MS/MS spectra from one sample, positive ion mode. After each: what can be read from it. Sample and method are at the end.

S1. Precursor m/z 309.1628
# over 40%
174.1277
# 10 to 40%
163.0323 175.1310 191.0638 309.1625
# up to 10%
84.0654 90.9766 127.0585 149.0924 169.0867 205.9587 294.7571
Low-mass fragments fit 174.1277 C12H16N+. Ranked ion formulas (unconfirmed): C16H25N2O2S+ (score 0.08, explains 46%). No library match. Eluted at 3.7 min.

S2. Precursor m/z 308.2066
# over 40%
89.0596 [C4H9O2+] 163.1327 [C8H19O3+] 173.0809
# 10 to 40%
107.0702 [C4H11O3+] 111.0441 [C6H7O2+] 145.1224 [C8H17O2+] 155.0702 [C8H11O3+] 174.0843
# up to 10%
101.0597 [C5H9O2+] 101.0959 [C6H13O+] 164.1360 217.1069 255.1588 [C14H23O4+] 273.1697 [C14H25O5+]
Composition C14H30NO6+; not identified further. Estimated probability 1.00. Eluted at 3.9 min.

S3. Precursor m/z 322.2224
# over 40%
111.0441 [C6H7O2+] 187.0966
# 10 to 40%
89.0596 [C4H9O2+] 115.0753 [C6H11O2+] 143.0704 [C7H11O3+] 145.1223 [C8H17O2+] 155.0702 [C8H11O3+] 161.0807 [C7H13O4+] 163.1328 [C8H19O3+] 188.1000
# up to 10%
55.0548 [C4H7+] 83.0492 [C5H7O+] 129.0549 [C6H9O3+] 217.1067
Composition C15H32NO6+; not identified further. Estimated probability 1.00. Eluted at 4.6 min.

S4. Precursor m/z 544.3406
# over 40%
184.0734 [C5H15NO4P+]
# 10 to 40%
64.9777 86.0965 [C5H12N+] 90.9765
# up to 10%
70.0295 [C3H4NO+] 124.9999 [C2H6O4P+] 185.0768 194.9355 222.1962 343.9865 439.3638 499.1099 514.2425 539.0032
A weak lead: LPC 20:4, C28H50NO7P, [M+H]+. A better scan would help confirm this. Estimated probability 0.68. Eluted at 5.1 min.

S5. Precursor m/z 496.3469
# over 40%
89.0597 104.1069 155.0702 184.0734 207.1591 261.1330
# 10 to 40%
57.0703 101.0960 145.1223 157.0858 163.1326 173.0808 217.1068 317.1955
Low-mass fragments fit 173.0808 C8H13O4+, 163.1326 C8H19O3+, 157.0858 C8H13O3+, 155.0702 C8H11O3+, 145.1223 C8H17O2+, 104.1069 C5H14NO+, 101.0960 C6H13O+, 89.0597 C4H9O2+, 57.0703 C4H9+. Possible markers: 104.1069 (choline), 89.0597 (polyethylene glycol unit). No confident formula. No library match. Eluted at 5.4 min.

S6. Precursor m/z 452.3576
# over 40%
89.0597 [C4H9O2+] 103.0389 [C4H7O3+] 133.0860 [C6H13O3+] 253.1279 [C10H21O7+]
# 10 to 40%
57.0703 [C4H9+] 71.0859 [C5H11+] 87.0441 [C4H7O2+] 90.9767 91.8899 91.8925 121.0860 [C5H13O3+] 131.0702 [C6H11O3+] 155.0702 [C8H11O3+] 163.1327 [C8H19O3+]
C23H50NO7+; most likely C23H46O7 as [M+NH4]+. No structure assigned. A better scan would help confirm this. Estimated probability 0.89. Eluted at 6.2 min.
Ranked candidates for C23H46O7 [M+NH4]+: CCCCCCCCCCCCCOCCOCCOCCOCCOCC(=O)O, p=25%; CCCCCCCCCCCCCOC(=O)COCCOCCOCCOCCO, p=14%; other, p=61%

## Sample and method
Source: Mus sp.
Acquired on: Q Exactive
Material: small intestine lumen contents
Dataset: Mice GI lumen contents
Keywords: Metabolomics, Mice, Mice GI contents
MassIVE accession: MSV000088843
